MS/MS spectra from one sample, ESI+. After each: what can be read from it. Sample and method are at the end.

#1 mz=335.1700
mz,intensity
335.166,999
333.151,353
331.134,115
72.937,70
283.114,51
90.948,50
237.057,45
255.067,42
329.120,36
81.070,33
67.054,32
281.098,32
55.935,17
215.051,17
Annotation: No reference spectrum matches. Formula: undetermined. Fragments with one fitting formula: 81.070 C6H9+, 67.054 C5H7+. Elutes at 7.9 min.

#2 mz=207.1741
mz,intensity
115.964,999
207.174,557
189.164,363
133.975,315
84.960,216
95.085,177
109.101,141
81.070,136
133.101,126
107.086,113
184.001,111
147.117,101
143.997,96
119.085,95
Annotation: C14H23O+; most likely C14H22O as [M+H]+. No structure assigned. Elutes at 7.9 min.

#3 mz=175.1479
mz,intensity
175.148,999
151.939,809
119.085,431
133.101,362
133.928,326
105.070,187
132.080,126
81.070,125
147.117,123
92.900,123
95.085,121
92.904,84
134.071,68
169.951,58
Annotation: The ion is C13H19+. Elutes at 7.9 min.

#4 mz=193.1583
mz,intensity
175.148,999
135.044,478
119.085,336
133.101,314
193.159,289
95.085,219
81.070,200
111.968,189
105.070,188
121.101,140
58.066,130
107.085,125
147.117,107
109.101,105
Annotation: C13H21O+; most likely C13H20O as [M+H]+. No structure assigned. Elutes at 8.0 min.
Fragment ions: m/z 81.070 C6H9+; m/z 95.085 C7H11+; m/z 105.070 C8H9+; m/z 107.085 C8H11+; m/z 109.101 C8H13+; m/z 119.085 C9H11+; m/z 121.101 C9H13+; m/z 133.101 C10H13+; m/z 147.117 C11H15+; m/z 175.148 C13H19+; m/z 193.159 C13H21O+ (precursor)

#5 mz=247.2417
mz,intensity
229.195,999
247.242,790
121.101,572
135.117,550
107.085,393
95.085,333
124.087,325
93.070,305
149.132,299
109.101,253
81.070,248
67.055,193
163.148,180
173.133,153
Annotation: The ion is C18H31+. Elutes at 8.0 min.
Fragment ions: m/z 67.055 C5H7+; m/z 81.070 C6H9+; m/z 93.070 C7H9+; m/z 95.085 C7H11+; m/z 107.085 C8H11+; m/z 109.101 C8H13+; m/z 121.101 C9H13+; m/z 135.117 C10H15+; m/z 149.132 C11H17+; m/z 163.148 C12H19+; m/z 247.242 C18H31+ (precursor)

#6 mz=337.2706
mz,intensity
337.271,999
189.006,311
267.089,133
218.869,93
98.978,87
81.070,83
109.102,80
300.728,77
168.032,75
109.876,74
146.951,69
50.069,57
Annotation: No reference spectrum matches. Formula: undetermined. Fragments with one fitting formula: 109.102 C8H13+, 81.070 C6H9+. Elutes at 8.0 min.

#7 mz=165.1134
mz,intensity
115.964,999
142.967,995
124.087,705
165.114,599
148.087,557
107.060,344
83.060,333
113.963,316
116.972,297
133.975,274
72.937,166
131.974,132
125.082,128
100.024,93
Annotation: Best ion formula, uncertain: C8H13N4+. Some main peaks are unassigned, so the spectrum may be mixed. Elutes at 8.0 min.

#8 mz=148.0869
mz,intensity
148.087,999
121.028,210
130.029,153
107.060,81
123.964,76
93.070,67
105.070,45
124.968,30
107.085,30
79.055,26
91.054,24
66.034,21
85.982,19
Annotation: Best ion formula, uncertain: C8H10N3+. Elutes at 8.0 min.

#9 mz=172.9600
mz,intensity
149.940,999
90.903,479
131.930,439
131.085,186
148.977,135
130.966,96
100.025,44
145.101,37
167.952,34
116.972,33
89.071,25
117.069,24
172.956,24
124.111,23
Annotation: Likely inorganic or metal-containing ion. Elutes at 8.1 min.

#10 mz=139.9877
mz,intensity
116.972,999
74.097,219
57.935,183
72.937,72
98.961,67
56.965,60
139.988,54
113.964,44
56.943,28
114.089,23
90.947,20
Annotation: Likely inorganic or metal-containing ion. Elutes at 8.1 min.

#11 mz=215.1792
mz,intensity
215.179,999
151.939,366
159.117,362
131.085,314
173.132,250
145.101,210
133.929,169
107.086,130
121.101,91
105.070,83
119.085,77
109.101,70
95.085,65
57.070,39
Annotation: The ion is C16H23+. Elutes at 8.1 min.
Fragment ions: m/z 57.070 C4H9+; m/z 95.085 C7H11+; m/z 105.070 C8H9+; m/z 107.086 C8H11+; m/z 109.101 C8H13+; m/z 119.085 C9H11+; m/z 121.101 C9H13+; m/z 131.085 C10H11+; m/z 145.101 C11H13+; m/z 159.117 C12H15+; m/z 173.132 C13H17+; m/z 215.179 C16H23+ (precursor)

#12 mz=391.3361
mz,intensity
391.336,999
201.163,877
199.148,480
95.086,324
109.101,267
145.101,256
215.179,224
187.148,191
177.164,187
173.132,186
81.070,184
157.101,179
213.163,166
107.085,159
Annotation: Best ion formula, uncertain: C29H43+. This ion alone may not settle the call. Elutes at 8.1 min.
Fragment ions: m/z 81.070 C6H9+; m/z 95.086 C7H11+; m/z 107.085 C8H11+; m/z 109.101 C8H13+; m/z 145.101 C11H13+; m/z 157.101 C12H13+; m/z 173.132 C13H17+; m/z 177.164 C13H21+; m/z 187.148 C14H19+; m/z 199.148 C15H19+; m/z 201.163 C15H21+; m/z 213.163 C16H21+; m/z 215.179 C16H23+; m/z 391.336 C29H43+ (precursor)

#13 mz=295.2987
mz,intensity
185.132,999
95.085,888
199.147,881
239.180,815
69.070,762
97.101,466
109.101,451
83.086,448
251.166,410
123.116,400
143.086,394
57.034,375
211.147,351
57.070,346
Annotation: Best ion formula, uncertain: C20H39O+. This spectrum alone may not be enough to confirm it. Elutes at 8.1 min.
Fragment ions: m/z 57.034 C3H5O+; m/z 57.070 C4H9+; m/z 69.070 C5H9+; m/z 83.086 C6H11+; m/z 95.085 C7H11+; m/z 97.101 C7H13+; m/z 109.101 C8H13+; m/z 123.116 C9H15+

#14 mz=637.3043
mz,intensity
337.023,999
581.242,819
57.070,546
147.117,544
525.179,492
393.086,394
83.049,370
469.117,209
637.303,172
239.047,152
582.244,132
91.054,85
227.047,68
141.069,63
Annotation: Best ion formula, uncertain: C33H51O8P2+. Elutes at 8.1 min.
Possible structures for C33H50O8P2 [M+H]+ (probability): CC(C)(C)c1ccc(OP2(=O)OCC3(CO2)COP(=O)(Oc2ccc(C(C)(C)C)cc2C(C)(C)C)OC3)c(C(C)(C)C)c1 0.49; other 0.51
Fragment ions: m/z 57.070 C4H9+; m/z 83.049 C5H7O+; m/z 91.054 C7H7+; m/z 141.069 C11H9+; m/z 147.117 C11H15+; m/z 227.047 C10H12O4P+; m/z 239.047 C11H12O4P+; m/z 337.023 C11H15O8P2+; m/z 393.086 C15H23O8P2+; m/z 469.117 C21H27O8P2+; m/z 525.179 C25H35O8P2+; m/z 581.242 C29H43O8P2+; m/z 637.303 C33H51O8P2+ (precursor)

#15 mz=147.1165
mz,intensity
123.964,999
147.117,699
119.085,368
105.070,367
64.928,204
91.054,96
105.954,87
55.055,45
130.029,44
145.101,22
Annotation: Best ion formula, uncertain: C11H15+. Elutes at 8.1 min.

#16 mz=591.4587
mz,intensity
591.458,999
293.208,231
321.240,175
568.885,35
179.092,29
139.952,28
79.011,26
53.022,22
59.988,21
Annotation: Best ion formula, uncertain: C34H64NaO6+. Elutes at 8.1 min.
Possible structures for C34H64O6 [M+Na]+ (probability): 4,7-di(nonanoyloxy)heptyl nonanoate, CCCCCCCCC(=O)OCCCC(CCCOC(=O)CCCCCCCC)OC(=O)CCCCCCCC 0.10; other 0.90
Fragment ions: m/z 179.092 C7H15O5+; m/z 293.208 C16H30NaO3+; m/z 321.240 C18H34NaO3+; m/z 591.458 C34H64NaO6+ (precursor)

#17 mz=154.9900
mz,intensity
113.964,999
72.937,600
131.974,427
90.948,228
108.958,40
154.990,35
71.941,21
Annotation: Likely inorganic or metal-containing ion. Elutes at 8.1 min.

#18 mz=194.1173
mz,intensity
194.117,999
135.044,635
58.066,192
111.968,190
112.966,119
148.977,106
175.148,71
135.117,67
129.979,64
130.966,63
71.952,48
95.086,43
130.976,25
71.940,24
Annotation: Tentatively (4-carboxyphenyl)methyl-trimethylazanium, C[N+](C)(C)Cc1ccc(C(=O)O)cc1 (C11H16NO2, [M]+). Elutes at 8.1 min.
Possible structures for C11H16NO2 [M]+ (probability): (4-carboxyphenyl)methyl-trimethylazanium, C[N+](C)(C)Cc1ccc(C(=O)O)cc1 0.52; other 0.48
Fragment ions: m/z 58.066 C3H8N+; m/z 95.086 C7H11+; m/z 135.044 C8H7O2+; m/z 135.117 C10H15+; m/z 194.117 C11H16NO2+ (precursor)

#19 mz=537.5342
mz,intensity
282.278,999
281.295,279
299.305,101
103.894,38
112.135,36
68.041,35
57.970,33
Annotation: [M+H]+ of C34H68N2O2; probably N-[2-(hexadecanoylamino)ethyl]hexadecanamide, CCCCCCCCCCCCCCCC(=O)NCCNC(=O)CCCCCCCCCCCCCCC or a near isomer. Likely class: Fatty Acyls. Elutes at 8.2 min.
Possible structures for C34H68N2O2 [M+H]+ (probability): N-[2-(hexadecanoylamino)ethyl]hexadecanamide, CCCCCCCCCCCCCCCC(=O)NCCNC(=O)CCCCCCCCCCCCCCC 0.72; 2-hexyl-N-[2-(2-hexyldecanoylamino)ethyl]decanamide, CCCCCCCCC(CCCCCC)C(=O)NCCNC(=O)C(CCCCCC)CCCCCCCC 0.04; other 0.24
Fragment ions: m/z 281.295 C18H37N2+; m/z 282.278 C18H36NO+; m/z 299.305 C18H39N2O+

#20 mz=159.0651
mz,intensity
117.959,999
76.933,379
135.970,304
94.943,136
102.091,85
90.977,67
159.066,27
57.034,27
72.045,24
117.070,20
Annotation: Likely inorganic or metal-containing ion. Elutes at 8.2 min.

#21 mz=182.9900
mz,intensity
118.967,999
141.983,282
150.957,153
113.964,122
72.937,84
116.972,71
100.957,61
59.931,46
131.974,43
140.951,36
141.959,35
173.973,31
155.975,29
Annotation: Likely inorganic or metal-containing ion. Elutes at 8.2 min.

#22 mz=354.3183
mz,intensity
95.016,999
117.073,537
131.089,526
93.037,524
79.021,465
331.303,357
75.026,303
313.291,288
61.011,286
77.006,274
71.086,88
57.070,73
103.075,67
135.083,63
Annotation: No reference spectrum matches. Formula: undetermined. Fragments with one fitting formula: 103.075 C5H11O2+, 71.086 C5H11+, 57.070 C4H9+. Elutes at 8.2 min.

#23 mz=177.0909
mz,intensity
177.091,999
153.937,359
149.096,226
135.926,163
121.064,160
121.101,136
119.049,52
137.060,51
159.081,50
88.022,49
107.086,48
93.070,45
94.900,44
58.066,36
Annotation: The ion is C11H13O2+. Elutes at 8.2 min.
Possible structures for C11H12O2 [M+H]+ (probability): 3-(4-methoxyphenyl)-2-methylprop-2-enal, COc1ccc(C=C(C)C=O)cc1 0.14; other 0.86
Fragment ions: m/z 93.070 C7H9+; m/z 107.086 C8H11+; m/z 119.049 C8H7O+; m/z 121.064 C8H9O+; m/z 121.101 C9H13+; m/z 137.060 C8H9O2+; m/z 149.096 C10H13O+; m/z 159.081 C11H11O+; m/z 177.091 C11H13O2+ (precursor)

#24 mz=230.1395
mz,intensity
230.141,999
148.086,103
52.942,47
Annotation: C12H16N5+; most likely C12H15N5 as [M+H]+. No structure assigned. A better scan would help confirm this. Elutes at 8.2 min.
Possible structures for C12H15N5 [M+H]+ (probability): Cc1cc(Nc2nc(C)cc(C)n2)nc(C)n1 (in silico) 0.05; Cc1cc(C)nc(Nc2nc(C)cc(C)n2)n1 0.05; Cc1cc(Nc2cc(C)nc(C)n2)nc(C)n1 0.04; other 0.86
Fragment ions: m/z 148.086 C8H10N3+; m/z 230.141 C12H16N5+ (precursor)

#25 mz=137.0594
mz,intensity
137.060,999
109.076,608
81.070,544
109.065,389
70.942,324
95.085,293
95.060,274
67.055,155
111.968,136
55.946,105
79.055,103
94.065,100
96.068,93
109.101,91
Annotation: The ion is C8H9O2+. A better scan would help confirm this. Elutes at 8.2 min.

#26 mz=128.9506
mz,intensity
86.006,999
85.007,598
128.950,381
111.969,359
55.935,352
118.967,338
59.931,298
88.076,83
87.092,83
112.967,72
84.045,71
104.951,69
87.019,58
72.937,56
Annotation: Likely inorganic or metal-containing ion. A better scan would help confirm this. Elutes at 8.3 min.

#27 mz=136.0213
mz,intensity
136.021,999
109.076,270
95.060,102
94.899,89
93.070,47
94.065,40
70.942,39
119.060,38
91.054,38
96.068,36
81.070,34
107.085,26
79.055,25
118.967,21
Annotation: Likely inorganic or metal-containing ion. A better scan would help confirm this. Elutes at 8.3 min.

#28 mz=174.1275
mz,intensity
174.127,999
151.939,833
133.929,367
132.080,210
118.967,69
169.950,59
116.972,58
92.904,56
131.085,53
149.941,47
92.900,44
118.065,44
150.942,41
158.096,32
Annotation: The ion is C12H16N+. A better scan would help confirm this. Elutes at 8.3 min.

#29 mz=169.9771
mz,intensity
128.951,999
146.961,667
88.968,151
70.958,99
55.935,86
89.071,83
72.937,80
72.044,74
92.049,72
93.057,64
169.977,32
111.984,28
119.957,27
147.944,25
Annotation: Likely inorganic or metal-containing ion. Elutes at 8.4 min.

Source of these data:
Organism: Mus musculus
MS platform: Q Exactive
Preparation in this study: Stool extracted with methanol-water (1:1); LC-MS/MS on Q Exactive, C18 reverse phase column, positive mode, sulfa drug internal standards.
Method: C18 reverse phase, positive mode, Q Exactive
Sleep: ad libitum
Material: stool
Latitude and longitude as deposited: 42.06 N, 87.67 W
Strain: C57BL/6N
Time: pre sleep deprivation
Treatment: MV
Extract: methanol-water (1:1)
Study: ONR Primary - Stool
